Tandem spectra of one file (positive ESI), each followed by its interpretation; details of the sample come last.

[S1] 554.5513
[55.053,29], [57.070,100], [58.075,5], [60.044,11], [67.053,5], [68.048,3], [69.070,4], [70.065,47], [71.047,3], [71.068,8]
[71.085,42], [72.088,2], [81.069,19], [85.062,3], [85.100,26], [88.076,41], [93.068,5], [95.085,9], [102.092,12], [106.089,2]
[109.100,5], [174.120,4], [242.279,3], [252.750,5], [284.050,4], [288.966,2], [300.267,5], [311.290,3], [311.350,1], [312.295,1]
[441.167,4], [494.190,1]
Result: Tentative composition C35H72NO3+. RT 177 s.
Peak formulas, by exact mass: 55.053 C4H7+; 57.070 C4H9+; 67.053 C5H7+; 69.070 C5H9+; 71.085 C5H11+; 81.069 C6H9+; 85.100 C6H13+; 93.068 C7H9+; 95.085 C7H11+; 109.100 C8H13+

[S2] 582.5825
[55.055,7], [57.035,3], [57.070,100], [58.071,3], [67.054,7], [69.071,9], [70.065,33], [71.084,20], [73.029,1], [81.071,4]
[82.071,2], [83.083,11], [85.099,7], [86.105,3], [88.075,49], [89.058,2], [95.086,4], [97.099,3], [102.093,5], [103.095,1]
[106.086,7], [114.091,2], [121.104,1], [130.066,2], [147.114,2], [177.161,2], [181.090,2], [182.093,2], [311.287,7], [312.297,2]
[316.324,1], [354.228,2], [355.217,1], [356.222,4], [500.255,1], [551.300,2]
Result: Formula candidates: C37H76NO3+ (73% of fragment height). Top candidate: [M+H]+ of C37H75NO3. If C37H76NO3+: fragment formulas: 106.086 C4H12NO2+, 102.093 C5H12NO+, 95.086 C7H11+, 88.075 C4H10NO+, 71.084 C5H11+, 70.065 C4H8N+, 69.071 C5H9+, 67.054 C5H7+, 57.070 C4H9+, 55.055 C4H7+. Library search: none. RT 177 s.

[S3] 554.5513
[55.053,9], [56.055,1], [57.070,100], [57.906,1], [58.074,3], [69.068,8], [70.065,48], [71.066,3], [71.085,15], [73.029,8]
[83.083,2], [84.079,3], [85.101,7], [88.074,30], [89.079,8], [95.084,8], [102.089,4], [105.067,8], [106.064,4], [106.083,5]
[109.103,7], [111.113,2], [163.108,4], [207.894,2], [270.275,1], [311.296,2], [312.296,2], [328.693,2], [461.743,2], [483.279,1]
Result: Tentative composition C35H72NO3+. RT 179 s.
Peak formulas, by exact mass: 55.053 C4H7+; 57.070 C4H9+; 69.068 C5H9+; 71.085 C5H11+; 73.029 C3H5O2+; 85.101 C6H13+; 95.084 C7H11+

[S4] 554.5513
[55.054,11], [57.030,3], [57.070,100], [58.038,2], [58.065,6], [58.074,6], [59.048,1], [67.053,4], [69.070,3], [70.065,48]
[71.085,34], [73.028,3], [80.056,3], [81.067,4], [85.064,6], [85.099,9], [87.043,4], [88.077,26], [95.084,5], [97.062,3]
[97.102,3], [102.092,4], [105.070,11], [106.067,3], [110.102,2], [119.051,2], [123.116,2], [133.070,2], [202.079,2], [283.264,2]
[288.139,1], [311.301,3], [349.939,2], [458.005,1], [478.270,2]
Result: Tentative composition C35H72NO3+. RT 180 s.
Peak formulas, by exact mass: 55.054 C4H7+; 57.070 C4H9+; 67.053 C5H7+; 71.085 C5H11+; 85.064 C5H9O+; 95.084 C7H11+; 105.070 C8H9+

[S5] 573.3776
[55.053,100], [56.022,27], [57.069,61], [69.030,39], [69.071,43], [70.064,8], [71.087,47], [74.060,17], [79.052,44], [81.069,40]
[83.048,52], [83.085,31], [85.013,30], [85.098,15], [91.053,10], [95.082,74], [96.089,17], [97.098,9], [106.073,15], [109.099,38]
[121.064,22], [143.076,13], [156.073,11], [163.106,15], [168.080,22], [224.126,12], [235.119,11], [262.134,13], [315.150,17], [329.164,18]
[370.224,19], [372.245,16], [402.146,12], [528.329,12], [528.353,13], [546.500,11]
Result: Tentative composition C34H53O7+. Some main peaks are unassigned, so the spectrum may be mixed. RT 180 s.

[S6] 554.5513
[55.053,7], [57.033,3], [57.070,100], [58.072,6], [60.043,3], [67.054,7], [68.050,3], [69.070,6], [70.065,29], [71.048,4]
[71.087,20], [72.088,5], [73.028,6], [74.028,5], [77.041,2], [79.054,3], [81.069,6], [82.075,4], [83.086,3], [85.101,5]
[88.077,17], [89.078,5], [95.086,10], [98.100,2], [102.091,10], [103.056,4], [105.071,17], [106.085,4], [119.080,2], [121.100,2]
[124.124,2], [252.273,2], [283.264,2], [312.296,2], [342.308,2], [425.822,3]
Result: Tentative composition C35H72NO3+. RT 180 s.
Peak formulas, by exact mass: 55.053 C4H7+; 57.070 C4H9+; 67.054 C5H7+; 69.070 C5H9+; 73.028 C3H5O2+; 81.069 C6H9+; 85.101 C6H13+; 95.086 C7H11+; 105.071 C8H9+

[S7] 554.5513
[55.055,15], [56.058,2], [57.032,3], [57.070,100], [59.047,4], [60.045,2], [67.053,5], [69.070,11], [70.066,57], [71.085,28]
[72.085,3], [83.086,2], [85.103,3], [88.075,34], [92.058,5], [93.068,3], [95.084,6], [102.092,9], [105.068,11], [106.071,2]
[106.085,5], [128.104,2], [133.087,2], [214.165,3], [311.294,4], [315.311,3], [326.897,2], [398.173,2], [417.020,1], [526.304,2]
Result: Tentative composition C35H72NO3+. RT 181 s.
Peak formulas, by exact mass: 55.055 C4H7+; 57.070 C4H9+; 67.053 C5H7+; 69.070 C5H9+; 71.085 C5H11+; 95.084 C7H11+; 105.068 C8H9+; 311.294 C20H39O2+

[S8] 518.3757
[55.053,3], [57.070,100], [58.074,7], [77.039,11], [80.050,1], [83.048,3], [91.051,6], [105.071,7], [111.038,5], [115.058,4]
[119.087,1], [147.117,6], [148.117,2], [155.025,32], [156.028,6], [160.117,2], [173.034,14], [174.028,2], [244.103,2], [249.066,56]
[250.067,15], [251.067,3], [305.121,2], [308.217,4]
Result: C31H53NO3P+; most likely C31H49O3P as [M+NH4]+. No structure assigned. RT 186 s.
Peak formulas, by exact mass: 57.070 C4H9+; 77.039 C6H5+; 105.071 C8H9+; 147.117 C11H15+; 249.066 C13H14O3P+

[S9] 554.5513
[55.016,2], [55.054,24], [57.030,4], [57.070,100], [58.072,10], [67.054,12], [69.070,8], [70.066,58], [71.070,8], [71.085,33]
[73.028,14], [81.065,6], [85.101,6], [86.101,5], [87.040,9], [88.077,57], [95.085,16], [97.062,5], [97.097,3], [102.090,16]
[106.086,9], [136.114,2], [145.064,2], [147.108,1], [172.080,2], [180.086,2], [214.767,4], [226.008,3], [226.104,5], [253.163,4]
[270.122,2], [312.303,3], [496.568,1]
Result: Tentative composition C35H72NO3+. RT 188 s.
Peak formulas, by exact mass: 55.054 C4H7+; 57.070 C4H9+; 67.054 C5H7+; 69.070 C5H9+; 71.085 C5H11+; 73.028 C3H5O2+; 85.101 C6H13+; 95.085 C7H11+

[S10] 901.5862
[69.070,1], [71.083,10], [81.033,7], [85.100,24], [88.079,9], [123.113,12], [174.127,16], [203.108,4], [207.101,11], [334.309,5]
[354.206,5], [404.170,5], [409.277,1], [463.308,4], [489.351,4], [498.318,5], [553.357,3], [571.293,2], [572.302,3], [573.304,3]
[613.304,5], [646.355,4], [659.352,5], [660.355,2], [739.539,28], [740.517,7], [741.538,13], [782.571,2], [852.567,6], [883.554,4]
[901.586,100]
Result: Neutral losses: C6H10O5 to 739.539. Fragments with one fitting formula: 85.100 C6H13+, 69.070 C5H9+. No confident formula. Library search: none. RT 189 s.

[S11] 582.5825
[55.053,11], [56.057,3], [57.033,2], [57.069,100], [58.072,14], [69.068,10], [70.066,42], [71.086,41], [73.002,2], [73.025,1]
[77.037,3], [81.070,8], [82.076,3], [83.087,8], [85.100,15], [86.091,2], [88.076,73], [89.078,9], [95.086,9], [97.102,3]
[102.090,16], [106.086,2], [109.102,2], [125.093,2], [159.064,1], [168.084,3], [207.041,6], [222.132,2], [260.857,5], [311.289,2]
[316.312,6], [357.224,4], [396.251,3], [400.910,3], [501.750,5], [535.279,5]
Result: Formula candidates: C37H76NO3+ (74% of fragment height). Top candidate: [M+H]+ of C37H75NO3. If C37H76NO3+: main product ions: 102.090 C5H12NO+, 95.086 C7H11+, 88.076 C4H10NO+, 85.100 C6H13+, 81.070 C6H9+, 71.086 C5H11+, 70.066 C4H8N+, 69.068 C5H9+, 57.069 C4H9+, 55.053 C4H7+. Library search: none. RT 189 s.

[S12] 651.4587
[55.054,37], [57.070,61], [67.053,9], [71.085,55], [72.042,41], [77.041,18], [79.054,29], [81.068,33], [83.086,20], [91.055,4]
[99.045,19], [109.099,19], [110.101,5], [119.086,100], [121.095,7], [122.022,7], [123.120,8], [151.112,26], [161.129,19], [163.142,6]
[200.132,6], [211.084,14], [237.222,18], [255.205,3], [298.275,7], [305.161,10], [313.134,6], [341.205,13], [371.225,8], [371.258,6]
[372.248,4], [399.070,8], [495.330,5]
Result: Fragments with one fitting formula: 163.142 C7H19N2O2+, 151.112 C10H15O+, 121.095 C4H13N2O2+, 119.086 C9H11+, 83.086 C6H11+, 79.054 C6H7+, 71.085 C5H11+, 57.070 C4H9+, 55.054 C4H7+. No confident formula. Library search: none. RT 189 s.

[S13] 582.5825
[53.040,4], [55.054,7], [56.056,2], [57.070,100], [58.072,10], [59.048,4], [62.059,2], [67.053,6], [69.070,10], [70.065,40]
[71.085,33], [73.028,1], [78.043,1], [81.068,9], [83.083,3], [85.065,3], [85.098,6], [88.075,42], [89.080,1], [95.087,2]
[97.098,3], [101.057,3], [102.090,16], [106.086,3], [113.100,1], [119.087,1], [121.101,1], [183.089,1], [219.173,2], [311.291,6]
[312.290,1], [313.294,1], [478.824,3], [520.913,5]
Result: Formula candidates: C37H76NO3+ (75% of fragment height). Top candidate: [M+H]+ of C37H75NO3. If C37H76NO3+: assigned ions: 311.291 C20H39O2+, 102.090 C5H12NO+, 88.075 C4H10NO+, 81.068 C6H9+, 71.085 C5H11+, 70.065 C4H8N+, 69.070 C5H9+, 67.053 C5H7+, 59.048 C3H7O+, 57.070 C4H9+, 55.054 C4H7+. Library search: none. RT 190 s.

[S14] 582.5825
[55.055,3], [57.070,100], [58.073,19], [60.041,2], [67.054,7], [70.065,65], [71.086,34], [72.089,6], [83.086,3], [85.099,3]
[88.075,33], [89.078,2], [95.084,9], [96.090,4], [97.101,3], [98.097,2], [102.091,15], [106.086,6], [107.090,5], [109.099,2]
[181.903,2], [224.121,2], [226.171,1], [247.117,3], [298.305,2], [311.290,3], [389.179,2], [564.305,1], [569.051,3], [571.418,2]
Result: Formula candidates: C37H76NO3+ (79% of fragment height). Top candidate: [M+H]+ of C37H75NO3. If C37H76NO3+: fragment formulas: 106.086 C4H12NO2+, 102.091 C5H12NO+, 95.084 C7H11+, 88.075 C4H10NO+, 71.086 C5H11+, 70.065 C4H8N+, 67.054 C5H7+, 57.070 C4H9+. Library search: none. RT 190 s.

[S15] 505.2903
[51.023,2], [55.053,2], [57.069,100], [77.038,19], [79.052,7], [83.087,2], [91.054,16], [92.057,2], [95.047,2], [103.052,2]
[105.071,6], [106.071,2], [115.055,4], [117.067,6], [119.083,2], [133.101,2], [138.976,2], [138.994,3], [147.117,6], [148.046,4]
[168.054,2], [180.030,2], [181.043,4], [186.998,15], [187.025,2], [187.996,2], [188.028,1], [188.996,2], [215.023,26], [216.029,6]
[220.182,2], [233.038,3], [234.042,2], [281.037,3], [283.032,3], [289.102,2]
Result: Tentative composition C29H46O3PS+. RT 191 s.
Chance of each structure for C29H45O3PS [M+H]+: CSP(=O)(Oc1ccc(C(C)(C)C)cc1C(C)(C)C)Oc1ccc(C(C)(C)C)cc1C(C)(C)C (in silico): 15%; none of these: 85%
Peak formulas, by exact mass: 57.069 C4H9+; 77.038 C6H5+; 91.054 C7H7+; 105.071 C8H9+; 115.055 C9H7+; 147.117 C11H15+

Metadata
Organism or sample type: Antarctic bacteria
Mass spectrometer: Agilent QTOF
Treatment: lipopolysaccharide (LPS)
Medium: CGA
Data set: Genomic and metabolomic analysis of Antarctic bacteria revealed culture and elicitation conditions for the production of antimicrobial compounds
Tags: Metabolome, Antarctic, Bacteria
Repository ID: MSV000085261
